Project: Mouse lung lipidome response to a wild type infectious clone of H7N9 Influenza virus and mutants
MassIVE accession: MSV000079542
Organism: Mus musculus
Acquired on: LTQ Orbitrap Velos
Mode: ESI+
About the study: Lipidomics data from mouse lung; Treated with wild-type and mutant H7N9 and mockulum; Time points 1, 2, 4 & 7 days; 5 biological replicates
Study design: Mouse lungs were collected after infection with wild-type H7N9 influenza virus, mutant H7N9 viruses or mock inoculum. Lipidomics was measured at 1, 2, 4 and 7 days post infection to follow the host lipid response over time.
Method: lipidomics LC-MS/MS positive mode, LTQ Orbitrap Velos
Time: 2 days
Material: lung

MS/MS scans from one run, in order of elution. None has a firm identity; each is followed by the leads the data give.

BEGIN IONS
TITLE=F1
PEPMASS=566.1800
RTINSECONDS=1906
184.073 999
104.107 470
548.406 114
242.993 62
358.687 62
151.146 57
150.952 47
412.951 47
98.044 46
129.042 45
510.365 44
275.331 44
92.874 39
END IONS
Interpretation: Fragments with one fitting formula: 104.107 C5H14NO+. Often a marker: 104.107 (choline); isomers are possible. Ranked ion formulas (unconfirmed): C33H28NO8+ 0.24; C31H29NNaO8+ 0.11. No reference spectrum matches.

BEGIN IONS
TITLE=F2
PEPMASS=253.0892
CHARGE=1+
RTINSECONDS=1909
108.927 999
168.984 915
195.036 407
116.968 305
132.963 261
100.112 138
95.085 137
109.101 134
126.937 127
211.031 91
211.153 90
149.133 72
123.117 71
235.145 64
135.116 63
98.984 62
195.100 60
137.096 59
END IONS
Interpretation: Fragments with one fitting formula: 149.133 C11H17+, 137.096 C9H13O+, 123.117 C9H15+, 109.101 C8H13+, 95.085 C7H11+. No formula scored well. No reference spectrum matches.

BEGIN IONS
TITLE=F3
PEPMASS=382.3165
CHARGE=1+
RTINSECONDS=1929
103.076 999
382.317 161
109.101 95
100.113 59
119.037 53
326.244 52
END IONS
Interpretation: Fragments with one fitting formula: 109.101 C8H13+, 103.076 C5H11O2+. No formula scored well. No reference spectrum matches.

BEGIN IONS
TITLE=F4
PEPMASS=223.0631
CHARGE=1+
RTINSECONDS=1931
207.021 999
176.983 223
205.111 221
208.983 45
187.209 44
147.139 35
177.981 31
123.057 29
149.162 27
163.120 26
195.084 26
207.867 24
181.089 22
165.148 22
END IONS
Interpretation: Reads as siloxane background ion. This scan alone may not settle the call. Estimated probability 0.93.

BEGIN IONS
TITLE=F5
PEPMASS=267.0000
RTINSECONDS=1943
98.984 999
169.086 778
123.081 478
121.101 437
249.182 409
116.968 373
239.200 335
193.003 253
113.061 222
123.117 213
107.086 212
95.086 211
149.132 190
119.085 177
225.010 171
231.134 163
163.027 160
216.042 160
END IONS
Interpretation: No formula scored well. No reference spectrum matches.

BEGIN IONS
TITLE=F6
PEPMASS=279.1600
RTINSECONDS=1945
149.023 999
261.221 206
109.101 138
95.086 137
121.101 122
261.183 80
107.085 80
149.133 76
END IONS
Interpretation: Ion C16H23O4+, likely [M+H]+ of C16H22O4; structure open. Likely class: Benzene and substituted derivatives. Estimated probability 0.95.
Chance of each structure for C16H22O4 [M+H]+: 30% Dibutyl phthalate, CCCCOC(=O)c1ccccc1C(=O)OCCCC | 7% Diisobutyl phthalate, CC(C)COC(=O)c1ccccc1C(=O)OCC(C)C | 5% MEHP, CCCCC(CC)COC(=O)c1ccccc1C(=O)O | 58% other
Fragment ions: m/z 149.133 C11H17+ | m/z 149.023 C8H5O3+ | m/z 121.101 C9H13+ | m/z 109.101 C8H13+ | m/z 107.085 C8H11+ | m/z 95.086 C7H11+

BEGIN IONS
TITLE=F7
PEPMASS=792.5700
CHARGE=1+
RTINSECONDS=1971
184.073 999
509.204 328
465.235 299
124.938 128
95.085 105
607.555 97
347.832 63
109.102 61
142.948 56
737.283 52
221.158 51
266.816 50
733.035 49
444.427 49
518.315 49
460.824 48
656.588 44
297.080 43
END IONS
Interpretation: Fragments with one fitting formula: 109.102 C8H13+, 95.085 C7H11+. No formula scored well. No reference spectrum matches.

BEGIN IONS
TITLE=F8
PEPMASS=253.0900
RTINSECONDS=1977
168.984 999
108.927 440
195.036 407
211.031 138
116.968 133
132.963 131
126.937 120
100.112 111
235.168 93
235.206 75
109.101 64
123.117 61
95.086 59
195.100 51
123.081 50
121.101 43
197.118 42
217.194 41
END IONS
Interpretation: Fragments with one fitting formula: 123.117 C9H15+, 109.101 C8H13+, 95.086 C7H11+. No formula scored well. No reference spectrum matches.

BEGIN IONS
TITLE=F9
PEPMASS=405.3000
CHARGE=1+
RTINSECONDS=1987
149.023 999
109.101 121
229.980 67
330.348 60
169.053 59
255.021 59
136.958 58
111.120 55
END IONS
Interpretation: Best ion formula, uncertain: C25H41O4+. Estimated probability 0.63.
Chance of each structure for C25H40O4 [M+H]+: 9% 2-(5-ethyl-13-methyltetradecan-7-yl)oxycarbonylbenzoic acid, CCCCC(CC)CC(CCCCCC(C)C)OC(=O)c1ccccc1C(=O)O | 4% 2-(3,14-dimethylpentadecan-4-yloxycarbonyl)benzoic acid, CCC(C)C(CCCCCCCCCC(C)C)OC(=O)c1ccccc1C(=O)O | 87% other
Fragment ions: m/z 149.023 C8H5O3+ | m/z 109.101 C8H13+

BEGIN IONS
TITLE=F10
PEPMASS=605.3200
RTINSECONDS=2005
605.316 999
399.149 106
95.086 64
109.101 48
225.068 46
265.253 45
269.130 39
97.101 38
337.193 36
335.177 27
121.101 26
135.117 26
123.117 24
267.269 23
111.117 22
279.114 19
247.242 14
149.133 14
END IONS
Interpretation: Fragments with one fitting formula: 149.133 C11H17+, 135.117 C10H15+, 123.117 C9H15+, 121.101 C9H13+, 111.117 C8H15+, 109.101 C8H13+, 97.101 C7H13+, 95.086 C7H11+. No formula scored well. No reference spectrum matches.

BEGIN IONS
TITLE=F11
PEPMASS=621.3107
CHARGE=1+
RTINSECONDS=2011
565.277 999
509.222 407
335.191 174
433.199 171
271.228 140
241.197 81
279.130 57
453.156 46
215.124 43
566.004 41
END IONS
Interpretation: Composition C33H51O7P2+; not identified further. This scan alone may not settle the call.

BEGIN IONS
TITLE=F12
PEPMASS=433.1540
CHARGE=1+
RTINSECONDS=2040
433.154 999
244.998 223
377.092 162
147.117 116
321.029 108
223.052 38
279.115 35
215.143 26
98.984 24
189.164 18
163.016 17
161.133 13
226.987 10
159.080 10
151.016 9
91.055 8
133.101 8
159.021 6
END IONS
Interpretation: Neutral losses: C4H8 to 377.092. Fragments with one fitting formula: 161.133 C12H17+, 147.117 C11H15+. Ranked ion formulas (unconfirmed): C19H31O7P2+ 0.37. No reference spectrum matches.

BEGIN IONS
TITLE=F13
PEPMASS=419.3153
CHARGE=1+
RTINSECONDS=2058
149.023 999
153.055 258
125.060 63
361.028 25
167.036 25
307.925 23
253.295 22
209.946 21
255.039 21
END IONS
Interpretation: Ion C26H43O4+, likely [M+H]+ of C26H42O4; structure open. Likely class: Benzene and substituted derivatives. Estimated probability 0.87.
Chance of each structure for C26H42O4 [M+H]+: 29% Diisononyl phthalate, CC(C)CCCCCCOC(=O)c1ccccc1C(=O)OCCCCCCC(C)C | 5% Dinonyl phthalate, CCCCCCCCCOC(=O)c1ccccc1C(=O)OCCCCCCCCC | 4% Octyl decyl phthalate, CCCCCCCCCCOC(=O)c1ccccc1C(=O)OCCCCCCCC | 4% bis(2-ethylheptyl) benzene-1,2-dicarboxylate, CCCCCC(CC)COC(=O)c1ccccc1C(=O)OCC(CC)CCCCC | 58% other
Fragment ions: m/z 153.055 C8H9O3+ | m/z 149.023 C8H5O3+ | m/z 125.060 C7H9O2+

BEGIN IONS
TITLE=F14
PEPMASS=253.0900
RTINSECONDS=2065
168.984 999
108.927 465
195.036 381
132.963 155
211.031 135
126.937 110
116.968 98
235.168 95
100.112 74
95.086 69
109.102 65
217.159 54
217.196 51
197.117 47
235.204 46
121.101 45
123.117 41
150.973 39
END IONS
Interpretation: Fragments with one fitting formula: 109.102 C8H13+, 95.086 C7H11+. No formula scored well. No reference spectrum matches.

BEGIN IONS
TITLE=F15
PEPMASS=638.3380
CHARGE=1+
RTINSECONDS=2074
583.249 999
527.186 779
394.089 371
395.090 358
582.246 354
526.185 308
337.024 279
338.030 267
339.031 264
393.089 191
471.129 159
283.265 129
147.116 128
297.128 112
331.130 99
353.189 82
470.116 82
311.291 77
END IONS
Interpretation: Best ion formula, uncertain: C33H54NO7P2+. This ion alone may not settle the call. Much of the strong signal is not assigned to this ion.

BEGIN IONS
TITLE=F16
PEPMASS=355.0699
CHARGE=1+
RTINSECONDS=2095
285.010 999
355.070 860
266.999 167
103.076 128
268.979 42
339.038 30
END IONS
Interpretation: Reads as siloxane background ion. Estimated probability 0.95.

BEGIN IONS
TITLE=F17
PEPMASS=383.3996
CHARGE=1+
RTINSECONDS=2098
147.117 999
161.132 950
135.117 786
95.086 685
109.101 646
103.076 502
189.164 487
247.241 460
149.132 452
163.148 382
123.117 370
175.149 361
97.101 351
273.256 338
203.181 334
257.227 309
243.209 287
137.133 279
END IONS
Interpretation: Fragments with one fitting formula: 163.148 C12H19+, 161.132 C12H17+, 149.132 C11H17+, 147.117 C11H15+, 137.133 C10H17+, 135.117 C10H15+, 123.117 C9H15+, 109.101 C8H13+, 103.076 C5H11O2+, 97.101 C7H13+, 95.086 C7H11+. No formula scored well. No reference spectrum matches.

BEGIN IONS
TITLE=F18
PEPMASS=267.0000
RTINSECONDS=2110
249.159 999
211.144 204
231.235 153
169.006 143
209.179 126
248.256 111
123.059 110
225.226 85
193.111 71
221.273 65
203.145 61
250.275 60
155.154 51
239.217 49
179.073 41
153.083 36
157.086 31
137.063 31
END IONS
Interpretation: Reads as inorganic or metal-containing ion. This scan alone may not settle the call. Estimated probability 0.78.

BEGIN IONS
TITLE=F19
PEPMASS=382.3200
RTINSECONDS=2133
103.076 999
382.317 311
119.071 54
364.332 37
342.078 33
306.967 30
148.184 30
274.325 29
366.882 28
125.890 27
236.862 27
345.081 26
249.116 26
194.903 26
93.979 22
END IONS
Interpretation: Fragments with one fitting formula: 119.071 C5H11O3+, 103.076 C5H11O2+. No formula scored well. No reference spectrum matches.

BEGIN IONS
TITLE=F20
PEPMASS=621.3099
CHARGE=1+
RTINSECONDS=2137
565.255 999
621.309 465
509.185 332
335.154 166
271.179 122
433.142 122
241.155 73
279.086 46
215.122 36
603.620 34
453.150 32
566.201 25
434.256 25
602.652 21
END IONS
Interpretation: Composition C33H51O7P2+; not identified further. This scan alone may not settle the call. Much of the strong signal is not assigned to this ion.

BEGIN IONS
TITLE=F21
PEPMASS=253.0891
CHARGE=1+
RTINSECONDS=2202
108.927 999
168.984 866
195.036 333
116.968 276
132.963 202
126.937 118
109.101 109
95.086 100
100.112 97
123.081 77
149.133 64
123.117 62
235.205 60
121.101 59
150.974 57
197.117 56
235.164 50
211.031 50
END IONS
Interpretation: Fragments with one fitting formula: 149.133 C11H17+, 123.117 C9H15+, 123.081 C8H11O+, 121.101 C9H13+, 109.101 C8H13+, 95.086 C7H11+. No formula scored well. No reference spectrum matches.

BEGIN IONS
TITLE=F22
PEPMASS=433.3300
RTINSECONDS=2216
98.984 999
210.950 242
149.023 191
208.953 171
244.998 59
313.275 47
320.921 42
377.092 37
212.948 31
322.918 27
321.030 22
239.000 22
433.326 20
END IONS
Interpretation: Best ion formula, uncertain: C27H45O4+. Much of the strong signal is not assigned to this ion.

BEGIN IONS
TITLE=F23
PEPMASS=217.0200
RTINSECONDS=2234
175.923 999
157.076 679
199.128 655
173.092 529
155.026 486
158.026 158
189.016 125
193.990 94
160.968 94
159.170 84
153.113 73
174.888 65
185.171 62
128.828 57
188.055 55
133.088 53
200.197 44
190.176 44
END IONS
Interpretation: No formula scored well. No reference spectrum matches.

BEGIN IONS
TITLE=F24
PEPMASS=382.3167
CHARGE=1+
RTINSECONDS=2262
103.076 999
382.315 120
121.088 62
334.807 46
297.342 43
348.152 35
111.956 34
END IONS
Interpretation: Fragments with one fitting formula: 103.076 C5H11O2+. No formula scored well. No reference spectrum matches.

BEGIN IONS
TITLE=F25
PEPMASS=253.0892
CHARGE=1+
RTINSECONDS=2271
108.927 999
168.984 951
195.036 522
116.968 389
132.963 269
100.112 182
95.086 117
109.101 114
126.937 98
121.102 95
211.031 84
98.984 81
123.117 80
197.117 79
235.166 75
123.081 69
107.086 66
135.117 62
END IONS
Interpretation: Fragments with one fitting formula: 135.117 C10H15+, 123.117 C9H15+, 123.081 C8H11O+, 121.102 C9H13+, 109.101 C8H13+, 107.086 C8H11+, 95.086 C7H11+. No formula scored well. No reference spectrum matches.
